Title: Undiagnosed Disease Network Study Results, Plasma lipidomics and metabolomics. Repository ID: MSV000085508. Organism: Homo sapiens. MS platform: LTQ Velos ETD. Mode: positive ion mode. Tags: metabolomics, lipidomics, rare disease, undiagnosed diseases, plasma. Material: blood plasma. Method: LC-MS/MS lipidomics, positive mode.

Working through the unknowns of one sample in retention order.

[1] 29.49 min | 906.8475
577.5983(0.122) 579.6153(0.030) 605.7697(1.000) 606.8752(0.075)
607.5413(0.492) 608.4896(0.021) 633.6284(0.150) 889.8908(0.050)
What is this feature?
Tentative composition C57H112NO6+.

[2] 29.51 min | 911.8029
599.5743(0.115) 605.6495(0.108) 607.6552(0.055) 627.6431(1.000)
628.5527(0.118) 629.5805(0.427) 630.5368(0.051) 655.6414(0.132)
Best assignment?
C57H108NaO6+; most likely C57H108O6 as [M+Na]+. No structure assigned. A better scan would help confirm this. (p = 0.81).
Peaks:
- 655.6414: C45H83O2+

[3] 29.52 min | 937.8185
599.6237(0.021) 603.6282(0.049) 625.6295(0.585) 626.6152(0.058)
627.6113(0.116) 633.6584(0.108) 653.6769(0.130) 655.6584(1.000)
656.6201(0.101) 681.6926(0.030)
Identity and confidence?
C59H110NaO6+; most likely C59H110O6 as [M+Na]+. No structure assigned. A better scan would help confirm this. (p = 0.87).
Peaks:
- 655.6584: C42H87O4+
- 625.6295: C44H81O+

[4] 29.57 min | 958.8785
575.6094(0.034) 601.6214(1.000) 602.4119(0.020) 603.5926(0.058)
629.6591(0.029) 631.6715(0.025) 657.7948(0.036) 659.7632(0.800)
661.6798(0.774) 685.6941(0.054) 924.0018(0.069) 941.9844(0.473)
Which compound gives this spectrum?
The ion is C61H116NO6+. A better scan would help confirm this.

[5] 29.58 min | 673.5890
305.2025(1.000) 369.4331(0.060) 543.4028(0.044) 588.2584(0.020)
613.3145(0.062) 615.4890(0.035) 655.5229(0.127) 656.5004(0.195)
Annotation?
The ion is C45H78NaO2+. A better scan would help confirm this. Some main peaks are unassigned, so the spectrum may be mixed.

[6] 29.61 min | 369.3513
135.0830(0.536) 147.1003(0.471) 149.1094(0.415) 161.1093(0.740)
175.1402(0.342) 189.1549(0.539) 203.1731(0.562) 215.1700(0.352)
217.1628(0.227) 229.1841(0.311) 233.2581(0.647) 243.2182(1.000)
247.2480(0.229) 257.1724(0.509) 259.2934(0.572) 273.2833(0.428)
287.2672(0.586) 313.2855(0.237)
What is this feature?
The ion is C27H45+. A better scan would help confirm this. Some main peaks are unassigned, so the spectrum may be mixed.

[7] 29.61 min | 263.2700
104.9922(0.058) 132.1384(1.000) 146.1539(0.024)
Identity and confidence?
Tentative composition C14H35N2O2+. (p = 0.74).
Peaks:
- 132.1384: C7H18NO+

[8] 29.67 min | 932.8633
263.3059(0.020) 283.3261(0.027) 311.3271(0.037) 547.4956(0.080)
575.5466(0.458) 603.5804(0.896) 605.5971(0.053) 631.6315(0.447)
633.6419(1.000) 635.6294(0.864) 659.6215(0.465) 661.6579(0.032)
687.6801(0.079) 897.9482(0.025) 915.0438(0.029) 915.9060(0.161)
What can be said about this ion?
Tentative composition C59H114NO6+.

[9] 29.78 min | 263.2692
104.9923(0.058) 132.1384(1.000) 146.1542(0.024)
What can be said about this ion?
Tentative composition C14H35N2O2+. (p = 0.74).
Peaks:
- 132.1384: C7H18NO+

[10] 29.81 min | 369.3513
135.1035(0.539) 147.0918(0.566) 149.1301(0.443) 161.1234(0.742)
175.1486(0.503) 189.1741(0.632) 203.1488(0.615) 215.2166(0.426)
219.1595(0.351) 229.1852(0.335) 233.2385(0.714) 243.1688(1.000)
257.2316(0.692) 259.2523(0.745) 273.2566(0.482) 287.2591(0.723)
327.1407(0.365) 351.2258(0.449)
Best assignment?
Tentative composition C27H45+. A better scan would help confirm this. Some main peaks are unassigned, so the spectrum may be mixed.

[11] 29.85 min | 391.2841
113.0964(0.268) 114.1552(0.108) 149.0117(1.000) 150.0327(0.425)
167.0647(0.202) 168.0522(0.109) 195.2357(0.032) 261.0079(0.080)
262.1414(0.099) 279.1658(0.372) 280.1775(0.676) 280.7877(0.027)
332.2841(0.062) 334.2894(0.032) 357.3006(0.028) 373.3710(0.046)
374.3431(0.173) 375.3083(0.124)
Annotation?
Tentative composition C24H39O4+. A better scan would help confirm this. Some main peaks are unassigned, so the spectrum may be mixed.

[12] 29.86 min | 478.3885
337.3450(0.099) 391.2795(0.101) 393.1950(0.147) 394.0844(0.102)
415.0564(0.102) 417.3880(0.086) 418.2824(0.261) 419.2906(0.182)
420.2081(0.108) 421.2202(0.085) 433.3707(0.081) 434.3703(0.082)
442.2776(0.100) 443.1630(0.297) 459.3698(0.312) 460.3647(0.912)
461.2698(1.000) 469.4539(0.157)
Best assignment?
Tentative composition C29H52NO4+. Some main peaks are unassigned, so the spectrum may be mixed.

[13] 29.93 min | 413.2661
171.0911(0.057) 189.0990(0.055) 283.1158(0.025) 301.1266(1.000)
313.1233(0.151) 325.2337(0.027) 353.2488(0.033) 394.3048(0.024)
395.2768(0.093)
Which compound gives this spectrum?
Tentative composition C24H38NaO4+. A better scan would help confirm this. Some main peaks are unassigned, so the spectrum may be mixed.

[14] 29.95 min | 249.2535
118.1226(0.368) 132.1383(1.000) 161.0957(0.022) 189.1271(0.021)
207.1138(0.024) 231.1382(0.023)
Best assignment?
By mass alone: 132.1383 C7H18NO+, 118.1226 C6H16NO+.

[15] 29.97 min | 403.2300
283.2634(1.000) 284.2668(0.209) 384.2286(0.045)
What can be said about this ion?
Formula candidates: C24H35O3S+ 0.30.

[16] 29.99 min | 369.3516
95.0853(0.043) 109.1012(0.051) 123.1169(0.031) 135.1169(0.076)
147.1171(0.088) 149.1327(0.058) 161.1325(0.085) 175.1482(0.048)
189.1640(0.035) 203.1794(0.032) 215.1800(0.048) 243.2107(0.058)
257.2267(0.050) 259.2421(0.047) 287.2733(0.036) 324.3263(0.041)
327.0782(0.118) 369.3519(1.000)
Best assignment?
Tentatively Cholesterol, CC(C)CCCC(C)C1CCC2C3CC=C4CC(O)CCC4(C)C3CCC12C (C27H46O, [M+H-H2O]+). (p = 0.59).
Peaks:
- 369.3519: precursor
- 287.2733: C21H35+
- 259.2421: C19H31+
- 257.2267: C19H29+
- 243.2107: C18H27+
- 215.1800: C16H23+
- 203.1794: C15H23+
- 189.1640: C14H21+
- 175.1482: C13H19+
- 161.1325: C12H17+
- 149.1327: C11H17+
- 147.1171: C11H15+
- 135.1169: C10H15+
- 123.1169: C9H15+
- 109.1012: C8H13+
- 95.0853: C7H11+
Ranked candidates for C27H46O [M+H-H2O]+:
- Cholesterol, CC(C)CCCC(C)C1CCC2C3CC=C4CC(O)CCC4(C)C3CCC12C, p=59%
- none of these, p=41%

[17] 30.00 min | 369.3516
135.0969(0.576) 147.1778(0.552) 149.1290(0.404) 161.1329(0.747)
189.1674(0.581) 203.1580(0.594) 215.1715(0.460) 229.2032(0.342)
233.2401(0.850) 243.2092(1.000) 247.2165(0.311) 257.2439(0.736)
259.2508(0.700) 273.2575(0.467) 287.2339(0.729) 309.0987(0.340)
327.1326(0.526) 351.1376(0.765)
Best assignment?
The ion is C27H45+. A better scan would help confirm this. Some main peaks are unassigned, so the spectrum may be mixed.

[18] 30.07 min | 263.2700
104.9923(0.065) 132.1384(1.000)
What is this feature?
Tentative composition C14H35N2O2+. (p = 0.74).
Peaks:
- 132.1384: C7H18NO+

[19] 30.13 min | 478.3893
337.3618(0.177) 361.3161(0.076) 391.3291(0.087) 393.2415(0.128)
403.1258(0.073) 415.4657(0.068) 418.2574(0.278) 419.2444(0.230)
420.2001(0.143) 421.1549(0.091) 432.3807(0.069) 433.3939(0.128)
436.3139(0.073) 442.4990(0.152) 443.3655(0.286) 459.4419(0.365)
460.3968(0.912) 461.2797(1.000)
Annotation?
Tentative composition C29H52NO4+. A better scan would help confirm this. Some main peaks are unassigned, so the spectrum may be mixed.

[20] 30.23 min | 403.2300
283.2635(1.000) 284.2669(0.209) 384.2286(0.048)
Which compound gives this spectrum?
Formula candidates: C24H35O3S+ 0.37.

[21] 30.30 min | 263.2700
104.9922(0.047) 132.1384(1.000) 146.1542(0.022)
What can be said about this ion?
Tentative composition C14H35N2O2+. (p = 0.74).
Peaks:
- 132.1384: C7H18NO+

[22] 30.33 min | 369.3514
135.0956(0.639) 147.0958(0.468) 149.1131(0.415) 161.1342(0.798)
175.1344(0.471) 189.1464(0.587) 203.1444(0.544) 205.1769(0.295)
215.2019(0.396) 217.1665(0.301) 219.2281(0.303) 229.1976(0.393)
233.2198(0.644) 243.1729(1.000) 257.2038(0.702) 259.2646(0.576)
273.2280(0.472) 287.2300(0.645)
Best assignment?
Tentative composition C27H45+. A better scan would help confirm this. Some main peaks are unassigned, so the spectrum may be mixed.

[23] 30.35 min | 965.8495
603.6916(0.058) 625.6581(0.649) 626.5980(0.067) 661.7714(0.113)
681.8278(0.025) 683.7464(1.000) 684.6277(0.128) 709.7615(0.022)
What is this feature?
The ion is C61H114NaO6+. A better scan would help confirm this.

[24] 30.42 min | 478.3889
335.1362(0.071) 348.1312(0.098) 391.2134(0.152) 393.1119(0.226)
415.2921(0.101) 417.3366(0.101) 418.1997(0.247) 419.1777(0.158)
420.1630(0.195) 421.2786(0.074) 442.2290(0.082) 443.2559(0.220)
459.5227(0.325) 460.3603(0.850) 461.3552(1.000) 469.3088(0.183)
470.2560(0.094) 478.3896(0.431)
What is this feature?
Tentative composition C29H52NO4+. A better scan would help confirm this.

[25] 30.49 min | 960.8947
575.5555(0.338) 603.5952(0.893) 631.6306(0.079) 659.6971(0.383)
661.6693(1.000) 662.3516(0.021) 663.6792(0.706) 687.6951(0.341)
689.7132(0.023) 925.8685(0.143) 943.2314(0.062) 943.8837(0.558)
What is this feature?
Tentative composition C61H118NO6+.
